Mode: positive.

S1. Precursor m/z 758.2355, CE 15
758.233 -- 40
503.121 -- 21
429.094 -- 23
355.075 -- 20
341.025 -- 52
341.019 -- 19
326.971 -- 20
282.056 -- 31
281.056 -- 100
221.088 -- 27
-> Candidate ion formulas, none certain: C29H44NO22+ 0.23. tR 2.3 min.

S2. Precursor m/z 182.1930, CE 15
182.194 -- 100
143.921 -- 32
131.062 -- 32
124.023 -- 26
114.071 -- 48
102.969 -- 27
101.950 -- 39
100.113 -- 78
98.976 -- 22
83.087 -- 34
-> Fragments with one fitting formula: 100.113 C6H14N+, 83.087 C6H11+. tR 2.3 min.

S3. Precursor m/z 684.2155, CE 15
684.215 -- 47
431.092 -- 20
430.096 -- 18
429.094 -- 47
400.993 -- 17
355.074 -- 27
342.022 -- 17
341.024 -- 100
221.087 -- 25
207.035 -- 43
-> Candidate ion formulas, none certain: C30H38NO17+ 0.16. tR 2.3 min.

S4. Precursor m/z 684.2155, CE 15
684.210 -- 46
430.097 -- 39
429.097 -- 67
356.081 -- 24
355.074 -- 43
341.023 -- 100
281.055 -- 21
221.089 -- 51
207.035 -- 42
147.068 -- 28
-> Candidate ion formulas, none certain: C30H38NO17+ 0.26. tR 2.3 min.

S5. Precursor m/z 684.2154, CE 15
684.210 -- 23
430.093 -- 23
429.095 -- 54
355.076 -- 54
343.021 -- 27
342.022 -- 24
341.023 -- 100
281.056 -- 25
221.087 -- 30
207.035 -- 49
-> Candidate ion formulas, none certain: C30H38NO17+ 0.18. tR 2.4 min.

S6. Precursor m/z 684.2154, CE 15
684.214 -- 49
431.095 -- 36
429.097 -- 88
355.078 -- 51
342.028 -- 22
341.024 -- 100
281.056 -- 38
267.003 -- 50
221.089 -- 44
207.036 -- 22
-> Candidate ion formulas, none certain: C30H38NO17+ 0.23. tR 2.4 min.

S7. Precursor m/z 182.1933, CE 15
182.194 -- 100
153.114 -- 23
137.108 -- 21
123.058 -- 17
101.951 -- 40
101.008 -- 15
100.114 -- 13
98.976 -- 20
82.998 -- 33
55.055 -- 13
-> Unknown. tR 2.4 min.

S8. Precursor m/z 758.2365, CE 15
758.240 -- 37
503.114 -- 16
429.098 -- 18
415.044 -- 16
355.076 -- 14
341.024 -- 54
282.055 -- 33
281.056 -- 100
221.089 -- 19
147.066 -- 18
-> Candidate ion formulas, none certain: C47H36NO9+ 0.26. tR 2.4 min.

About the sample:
Instrument: Waters SYNAPT G2-S
